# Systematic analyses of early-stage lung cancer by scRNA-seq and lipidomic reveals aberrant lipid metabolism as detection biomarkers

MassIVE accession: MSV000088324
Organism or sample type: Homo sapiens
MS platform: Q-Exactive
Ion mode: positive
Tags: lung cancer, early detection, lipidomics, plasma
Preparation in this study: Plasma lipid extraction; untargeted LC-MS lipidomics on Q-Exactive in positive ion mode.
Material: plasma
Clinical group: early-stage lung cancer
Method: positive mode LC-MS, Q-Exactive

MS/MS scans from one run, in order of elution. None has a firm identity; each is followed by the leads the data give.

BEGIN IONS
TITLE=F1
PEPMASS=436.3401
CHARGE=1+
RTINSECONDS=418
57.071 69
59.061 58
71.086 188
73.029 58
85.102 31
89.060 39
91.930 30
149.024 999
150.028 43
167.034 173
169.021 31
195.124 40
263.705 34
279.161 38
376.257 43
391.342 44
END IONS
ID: C26H46NO4+; most likely C26H42O4 as [M+NH4]+. No structure assigned. (p = 0.90).
Fragment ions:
57.071 = C4H9+
71.086 = C5H11+
73.029 = C3H5O2+
149.024 = C8H5O3+
167.034 = C8H7O4+
Ranked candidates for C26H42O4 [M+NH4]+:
Dinonyl phthalate, CCCCCCCCCOC(=O)c1ccccc1C(=O)OCCCCCCCCC 11%
Octyl decyl phthalate, CCCCCCCCCCOC(=O)c1ccccc1C(=O)OCCCCCCCC 5%
1-O-heptyl 2-O-undecyl benzene-1,2-dicarboxylate, CCCCCCCCCCCOC(=O)c1ccccc1C(=O)OCCCCCCC 4%
bis(2-ethylheptyl) benzene-1,2-dicarboxylate, CCCCCC(CC)COC(=O)c1ccccc1C(=O)OCC(CC)CCCCC 3%
other 77%

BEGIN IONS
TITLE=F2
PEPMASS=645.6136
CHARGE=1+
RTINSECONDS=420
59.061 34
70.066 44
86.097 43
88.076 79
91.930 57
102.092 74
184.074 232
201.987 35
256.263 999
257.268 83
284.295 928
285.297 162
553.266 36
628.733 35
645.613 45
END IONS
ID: Formula candidates: C38H81N2O5+ (69% of fragment height). Under C38H81N2O5+: fragment formulas: 284.295 C18H38NO+, 256.263 C16H34NO+, 102.092 C5H12NO+, 88.076 C4H10NO+, 86.097 C5H12N+, 70.066 C4H8N+. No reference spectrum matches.

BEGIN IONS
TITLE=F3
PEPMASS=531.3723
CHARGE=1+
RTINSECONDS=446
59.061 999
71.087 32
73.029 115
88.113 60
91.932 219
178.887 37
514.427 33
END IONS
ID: Small ions: 88.113 C5H14N+, 73.029 C3H5O2+, 59.061 C2H7N2+. No confident formula. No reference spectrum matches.
